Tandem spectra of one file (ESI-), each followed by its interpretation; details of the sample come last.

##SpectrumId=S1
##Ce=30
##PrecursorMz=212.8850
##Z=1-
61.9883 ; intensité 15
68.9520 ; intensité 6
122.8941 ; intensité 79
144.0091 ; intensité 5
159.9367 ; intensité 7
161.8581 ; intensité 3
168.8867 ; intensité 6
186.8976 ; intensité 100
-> Reads as inorganic or metal-containing ion. The spectrum may be mixed. Observed at 3.5 min.

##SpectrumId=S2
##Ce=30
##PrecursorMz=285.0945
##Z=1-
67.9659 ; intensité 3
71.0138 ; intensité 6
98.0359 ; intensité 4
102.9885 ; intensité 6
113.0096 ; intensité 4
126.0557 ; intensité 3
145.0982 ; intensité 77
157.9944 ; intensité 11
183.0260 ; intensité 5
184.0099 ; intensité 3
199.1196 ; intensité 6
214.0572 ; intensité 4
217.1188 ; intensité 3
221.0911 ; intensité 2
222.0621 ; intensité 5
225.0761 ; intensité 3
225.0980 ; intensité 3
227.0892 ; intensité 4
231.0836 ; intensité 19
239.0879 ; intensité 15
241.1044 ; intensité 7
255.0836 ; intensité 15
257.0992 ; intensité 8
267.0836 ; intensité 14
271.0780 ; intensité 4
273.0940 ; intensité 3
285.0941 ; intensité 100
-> Losses from the precursor: H2O to 267.0836, CO to 257.0992, CH2O to 255.0836, CH2O2 to 239.0879. Candidate ion formulas, none certain: C8H17N2O9- (score 0.55, explains 82%). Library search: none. Observed at 0.7 min.

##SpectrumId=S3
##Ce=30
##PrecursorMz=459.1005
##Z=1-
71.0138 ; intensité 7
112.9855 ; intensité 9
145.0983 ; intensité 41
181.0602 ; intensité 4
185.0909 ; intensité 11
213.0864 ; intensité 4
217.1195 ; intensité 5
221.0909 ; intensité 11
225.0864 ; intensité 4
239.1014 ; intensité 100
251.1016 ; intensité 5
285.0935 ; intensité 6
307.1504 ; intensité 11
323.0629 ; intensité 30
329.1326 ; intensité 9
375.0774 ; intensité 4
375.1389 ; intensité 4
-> No confident formula. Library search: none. Observed at 0.7 min.

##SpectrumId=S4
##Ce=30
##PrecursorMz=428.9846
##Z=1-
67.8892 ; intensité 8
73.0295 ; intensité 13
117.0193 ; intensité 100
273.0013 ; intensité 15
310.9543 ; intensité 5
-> No confident formula. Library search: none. Observed at 0.9 min.

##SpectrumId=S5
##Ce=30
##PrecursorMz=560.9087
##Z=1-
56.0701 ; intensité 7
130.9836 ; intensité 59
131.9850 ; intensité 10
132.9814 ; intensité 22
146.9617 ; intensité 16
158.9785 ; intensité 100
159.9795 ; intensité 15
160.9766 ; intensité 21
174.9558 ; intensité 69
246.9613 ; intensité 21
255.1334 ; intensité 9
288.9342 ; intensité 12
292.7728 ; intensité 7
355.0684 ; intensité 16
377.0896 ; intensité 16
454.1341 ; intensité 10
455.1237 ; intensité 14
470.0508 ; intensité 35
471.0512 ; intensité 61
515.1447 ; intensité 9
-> Reads as inorganic or metal-containing ion. Observed at 0.7 min.

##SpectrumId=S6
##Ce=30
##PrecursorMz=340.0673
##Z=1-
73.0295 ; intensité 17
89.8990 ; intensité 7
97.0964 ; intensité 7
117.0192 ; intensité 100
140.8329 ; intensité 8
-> Fragment formulas: 117.0192 C4H5O4-, 73.0295 C3H5O2-. Best ion formula, uncertain: C14H14NO9-. Observed at 1.5 min.

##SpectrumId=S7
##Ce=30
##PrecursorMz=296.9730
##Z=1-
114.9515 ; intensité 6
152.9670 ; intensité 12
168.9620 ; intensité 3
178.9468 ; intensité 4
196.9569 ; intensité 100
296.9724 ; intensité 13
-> Reads as inorganic or metal-containing ion. Observed at 1.5 min.

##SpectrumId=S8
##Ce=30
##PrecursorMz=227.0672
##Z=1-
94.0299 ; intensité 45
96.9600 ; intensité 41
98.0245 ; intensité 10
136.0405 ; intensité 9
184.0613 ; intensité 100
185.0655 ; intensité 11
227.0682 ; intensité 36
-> Losses from the precursor: HNCO to 184.0613. Fragment formulas: 184.0613 C8H10NO4-, 136.0405 C7H6NO2-, 98.0245 C4H4NO2-, 94.0299 C5H4NO-. [M-H]- of C9H12N2O5, probably deoxyuridine, O=c1ccn(C2CC(O)C(CO)O2)c(=O)[nH]1. Observed at 1.4 min.
Possible structures for C9H12N2O5 [M-H]- (probability): deoxyuridine, O=c1ccn(C2CC(O)C(CO)O2)c(=O)[nH]1 88% | other 12%

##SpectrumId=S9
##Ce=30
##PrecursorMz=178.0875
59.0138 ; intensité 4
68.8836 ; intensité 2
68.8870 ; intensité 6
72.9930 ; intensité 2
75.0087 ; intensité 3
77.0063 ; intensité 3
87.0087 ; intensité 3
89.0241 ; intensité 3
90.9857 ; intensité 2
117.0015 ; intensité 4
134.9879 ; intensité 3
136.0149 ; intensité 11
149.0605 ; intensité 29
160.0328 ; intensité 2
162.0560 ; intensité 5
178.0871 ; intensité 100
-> Main product ions: 162.0560 C9H8NO2-, 149.0605 C9H9O2-. [M-H]- of C10H13NO2; a weak lead is Salsolinol, CC1NCCc2cc(O)c(O)cc21 or something close to it. Observed at 1.3 min.
Possible structures for C10H13NO2 [M-H]- (probability): Salsolinol, CC1NCCc2cc(O)c(O)cc21 39% | other 61%

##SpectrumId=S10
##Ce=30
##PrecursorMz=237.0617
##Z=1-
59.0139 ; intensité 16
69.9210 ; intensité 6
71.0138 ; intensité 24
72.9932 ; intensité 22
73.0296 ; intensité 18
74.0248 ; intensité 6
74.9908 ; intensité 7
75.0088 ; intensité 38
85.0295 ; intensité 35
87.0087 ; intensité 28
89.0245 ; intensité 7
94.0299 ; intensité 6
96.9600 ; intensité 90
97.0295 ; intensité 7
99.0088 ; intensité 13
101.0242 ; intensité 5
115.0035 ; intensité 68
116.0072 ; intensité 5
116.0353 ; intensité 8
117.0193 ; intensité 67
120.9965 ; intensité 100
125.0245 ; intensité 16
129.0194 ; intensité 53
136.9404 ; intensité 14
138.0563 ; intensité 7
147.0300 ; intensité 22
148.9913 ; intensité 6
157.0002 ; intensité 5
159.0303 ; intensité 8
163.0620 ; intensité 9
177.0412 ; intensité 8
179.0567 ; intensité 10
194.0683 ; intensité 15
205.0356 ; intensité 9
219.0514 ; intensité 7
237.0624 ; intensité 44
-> Losses from the precursor: C6H10O5 to 75.0088. Main product ions: 117.0193 C4H5O4-, 115.0035 C4H3O4-. Composition C8H13O8-; not identified further. Observed at 0.9 min.

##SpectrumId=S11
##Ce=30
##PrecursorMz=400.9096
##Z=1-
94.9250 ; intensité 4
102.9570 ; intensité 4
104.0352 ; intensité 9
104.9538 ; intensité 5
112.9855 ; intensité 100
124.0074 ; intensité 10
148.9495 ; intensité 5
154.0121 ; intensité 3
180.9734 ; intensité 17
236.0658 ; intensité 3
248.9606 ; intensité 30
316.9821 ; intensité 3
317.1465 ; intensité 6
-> Likely salt cluster ion: C6O6F9NaK-. Observed at 0.8 min.

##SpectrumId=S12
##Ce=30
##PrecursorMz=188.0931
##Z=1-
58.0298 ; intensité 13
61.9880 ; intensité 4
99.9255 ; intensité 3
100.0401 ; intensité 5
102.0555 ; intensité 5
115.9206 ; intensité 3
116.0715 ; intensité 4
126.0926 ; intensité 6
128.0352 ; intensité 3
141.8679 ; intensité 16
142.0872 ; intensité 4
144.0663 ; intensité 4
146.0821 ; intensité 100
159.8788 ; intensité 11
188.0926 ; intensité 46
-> Losses from the precursor: C2H2O to 146.0821. C8H14NO4-; most likely C8H15NO4 as [M-H]-. No structure assigned. Observed at 2.0 min.
Possible structures for C8H15NO4 [M-H]- (probability): 2-acetamido-5-methoxypentanoic acid, COCCCC(NC(C)=O)C(=O)O 7% | 2-acetamido-6-hydroxyhexanoic acid, CC(=O)NC(CCCCO)C(=O)O (in silico) 3% | other 90%

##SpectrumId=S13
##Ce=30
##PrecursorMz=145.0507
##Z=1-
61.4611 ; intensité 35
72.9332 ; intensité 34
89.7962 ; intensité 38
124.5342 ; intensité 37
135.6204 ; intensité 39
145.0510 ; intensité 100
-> Composition C6H9O4-; not identified further. This scan alone may not settle the call. Much of the strong signal is not assigned to this ion. Observed at 1.8 min.

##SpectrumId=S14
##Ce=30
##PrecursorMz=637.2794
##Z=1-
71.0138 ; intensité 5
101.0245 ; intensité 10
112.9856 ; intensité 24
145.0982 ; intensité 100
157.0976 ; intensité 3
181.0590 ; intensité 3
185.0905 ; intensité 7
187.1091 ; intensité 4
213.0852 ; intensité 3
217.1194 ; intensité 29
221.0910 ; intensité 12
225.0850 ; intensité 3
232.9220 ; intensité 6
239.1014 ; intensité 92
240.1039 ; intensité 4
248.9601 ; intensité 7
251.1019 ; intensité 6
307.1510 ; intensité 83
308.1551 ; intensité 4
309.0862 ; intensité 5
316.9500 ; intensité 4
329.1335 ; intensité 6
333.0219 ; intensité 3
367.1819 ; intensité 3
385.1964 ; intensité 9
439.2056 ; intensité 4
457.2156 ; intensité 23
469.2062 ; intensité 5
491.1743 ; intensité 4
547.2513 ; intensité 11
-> Losses from the precursor: C6H12O6 to 457.2156. No confident formula. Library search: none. Observed at 0.7 min.

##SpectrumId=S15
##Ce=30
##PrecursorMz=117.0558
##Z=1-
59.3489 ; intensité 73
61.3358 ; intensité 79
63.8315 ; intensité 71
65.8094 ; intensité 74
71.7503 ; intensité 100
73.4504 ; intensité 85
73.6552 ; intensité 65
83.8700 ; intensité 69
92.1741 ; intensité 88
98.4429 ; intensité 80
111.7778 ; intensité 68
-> Composition C5H9O3-; not identified further. This scan alone may not settle the call. Much of the strong signal is not assigned to this ion. Observed at 2.2 min.

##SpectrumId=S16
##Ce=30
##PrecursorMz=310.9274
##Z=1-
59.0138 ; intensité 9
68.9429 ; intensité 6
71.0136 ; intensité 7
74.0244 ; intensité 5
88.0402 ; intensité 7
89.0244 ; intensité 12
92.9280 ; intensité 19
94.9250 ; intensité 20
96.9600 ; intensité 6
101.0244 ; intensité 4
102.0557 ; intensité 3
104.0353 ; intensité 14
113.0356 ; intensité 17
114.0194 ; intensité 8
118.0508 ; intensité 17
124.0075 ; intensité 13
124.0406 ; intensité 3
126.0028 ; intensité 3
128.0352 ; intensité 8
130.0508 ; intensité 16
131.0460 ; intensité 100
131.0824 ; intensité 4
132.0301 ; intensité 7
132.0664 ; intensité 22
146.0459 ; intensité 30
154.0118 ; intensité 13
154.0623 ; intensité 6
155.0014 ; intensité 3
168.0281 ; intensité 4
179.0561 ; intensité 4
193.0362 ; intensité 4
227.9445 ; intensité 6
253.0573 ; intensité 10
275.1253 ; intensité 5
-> Reads as inorganic or metal-containing ion. This scan alone may not settle the call. Observed at 0.8 min.

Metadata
Acquired on: Thermo Scientific Q Exactive Plus
MassIVE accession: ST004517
